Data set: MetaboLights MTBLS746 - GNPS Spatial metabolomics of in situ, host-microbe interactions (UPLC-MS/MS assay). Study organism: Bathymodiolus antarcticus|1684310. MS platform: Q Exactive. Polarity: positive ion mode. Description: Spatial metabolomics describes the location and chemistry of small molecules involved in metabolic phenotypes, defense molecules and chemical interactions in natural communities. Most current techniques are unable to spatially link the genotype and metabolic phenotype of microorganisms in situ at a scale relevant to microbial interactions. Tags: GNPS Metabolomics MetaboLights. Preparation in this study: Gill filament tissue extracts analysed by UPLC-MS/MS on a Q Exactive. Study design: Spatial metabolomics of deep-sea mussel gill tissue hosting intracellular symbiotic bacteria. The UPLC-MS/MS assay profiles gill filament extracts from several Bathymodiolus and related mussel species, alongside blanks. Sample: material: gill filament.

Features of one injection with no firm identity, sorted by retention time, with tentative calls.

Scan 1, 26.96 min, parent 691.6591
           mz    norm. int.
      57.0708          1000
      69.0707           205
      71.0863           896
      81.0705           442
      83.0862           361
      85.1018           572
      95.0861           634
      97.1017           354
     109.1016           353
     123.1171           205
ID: Tentative composition C45H87O4+.
Annotated peaks: m/z 57.0708 C4H9+; m/z 69.0707 C5H9+; m/z 71.0863 C5H11+; m/z 81.0705 C6H9+; m/z 83.0862 C6H11+; m/z 85.1018 C6H13+; m/z 95.0861 C7H11+; m/z 97.1017 C7H13+; m/z 109.1016 C8H13+; m/z 123.1171 C9H15+

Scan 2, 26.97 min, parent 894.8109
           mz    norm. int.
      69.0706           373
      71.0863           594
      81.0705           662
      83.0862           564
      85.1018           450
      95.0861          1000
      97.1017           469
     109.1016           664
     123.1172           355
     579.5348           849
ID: Tentative composition C55H108NO7+.
Annotated peaks: m/z 69.0706 C5H9+; m/z 71.0863 C5H11+; m/z 81.0705 C6H9+; m/z 83.0862 C6H11+; m/z 85.1018 C6H13+; m/z 95.0861 C7H11+; m/z 97.1017 C7H13+; m/z 109.1016 C8H13+; m/z 123.1172 C9H15+

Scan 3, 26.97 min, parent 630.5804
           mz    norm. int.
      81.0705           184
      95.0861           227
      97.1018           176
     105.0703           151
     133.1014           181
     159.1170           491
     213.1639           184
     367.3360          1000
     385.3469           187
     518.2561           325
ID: Fragments with one fitting formula: 159.1170 C12H15+, 133.1014 C10H13+, 105.0703 C8H9+, 97.1018 C7H13+, 95.0861 C7H11+, 81.0705 C6H9+.

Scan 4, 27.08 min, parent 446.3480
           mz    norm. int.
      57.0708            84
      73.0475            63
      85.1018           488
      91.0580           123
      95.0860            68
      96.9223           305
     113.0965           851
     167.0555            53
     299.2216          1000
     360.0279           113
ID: [M+NH4]+ of C24H44O6; best candidate, uncertain: Triheptanoin, CCCCCCC(=O)OCC(COC(=O)CCCCCC)OC(=O)CCCCCC.

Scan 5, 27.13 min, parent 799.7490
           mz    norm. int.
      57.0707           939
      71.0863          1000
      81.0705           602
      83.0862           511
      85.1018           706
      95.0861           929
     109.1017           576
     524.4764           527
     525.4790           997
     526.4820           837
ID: Tentative composition C48H99N2O6+. This ion alone may not settle the call. Estimated probability 0.79.
Annotated peaks: m/z 57.0707 C4H9+; m/z 71.0863 C5H11+; m/z 81.0705 C6H9+; m/z 83.0862 C6H11+; m/z 85.1018 C6H13+; m/z 95.0861 C7H11+; m/z 109.1017 C8H13+

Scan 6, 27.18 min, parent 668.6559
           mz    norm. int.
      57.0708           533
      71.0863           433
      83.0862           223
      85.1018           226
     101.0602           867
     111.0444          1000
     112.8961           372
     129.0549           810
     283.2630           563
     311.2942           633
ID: Likely formula C42H82O4 ([M+NH4]+, ion C42H86NO4+). Estimated probability 0.74.
Possible structures for C42H82O4 [M+NH4]+ (probability): bis(2-pentyltridecyl) hexanedioate, CCCCCCCCCCCC(CCCCC)COC(=O)CCCCC(=O)OCC(CCCCC)CCCCCCCCCCC 21%; bis(16-methylheptadecyl) hexanedioate, CC(C)CCCCCCCCCCCCCCCOC(=O)CCCCC(=O)OCCCCCCCCCCCCCCCC(C)C 6%; bis(2-heptylundecyl) hexanedioate, CCCCCCCCCC(CCCCCCC)COC(=O)CCCCC(=O)OCC(CCCCCCC)CCCCCCCCC 5%; bis(2-octyldecyl) hexanedioate, CCCCCCCCC(CCCCCCCC)COC(=O)CCCCC(=O)OCC(CCCCCCCC)CCCCCCCC 4%; dioctadecyl hexanedioate, CCCCCCCCCCCCCCCCCCOC(=O)CCCCC(=O)OCCCCCCCCCCCCCCCCCC 4%; none of these 60%
Annotated peaks: m/z 57.0708 C4H9+; m/z 71.0863 C5H11+; m/z 83.0862 C6H11+; m/z 85.1018 C6H13+; m/z 101.0602 C5H9O2+; m/z 111.0444 C6H7O2+; m/z 129.0549 C6H9O3+

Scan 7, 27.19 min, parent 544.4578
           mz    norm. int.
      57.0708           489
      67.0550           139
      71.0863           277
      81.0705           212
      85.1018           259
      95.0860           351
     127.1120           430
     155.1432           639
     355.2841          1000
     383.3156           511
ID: Ion formula C31H62NO6+; adduct and structure open. Estimated probability 1.00.
Annotated peaks: m/z 57.0708 C4H9+; m/z 67.0550 C5H7+; m/z 71.0863 C5H11+; m/z 81.0705 C6H9+; m/z 85.1018 C6H13+; m/z 95.0860 C7H11+; m/z 127.1120 C8H15O+; m/z 155.1432 C10H19O+

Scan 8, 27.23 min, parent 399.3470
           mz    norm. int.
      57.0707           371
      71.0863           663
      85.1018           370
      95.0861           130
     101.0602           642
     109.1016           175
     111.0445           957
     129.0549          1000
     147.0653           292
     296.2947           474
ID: Likely formula C24H46O4 ([M+H]+, ion C24H47O4+). Estimated probability 0.96.
Possible structures for C24H46O4 [M+H]+ (probability): bis(7-methyloctyl) hexanedioate, CC(C)CCCCCCOC(=O)CCCCC(=O)OCCCCCCC(C)C 16%; dinonyl hexanedioate, CCCCCCCCCOC(=O)CCCCC(=O)OCCCCCCCCC 3%; none of these 81%
Annotated peaks: m/z 57.0707 C4H9+; m/z 71.0863 C5H11+; m/z 85.1018 C6H13+; m/z 95.0861 C7H11+; m/z 101.0602 C5H9O2+; m/z 109.1016 C8H13+; m/z 111.0445 C6H7O2+; m/z 129.0549 C6H9O3+; m/z 147.0653 C6H11O4+
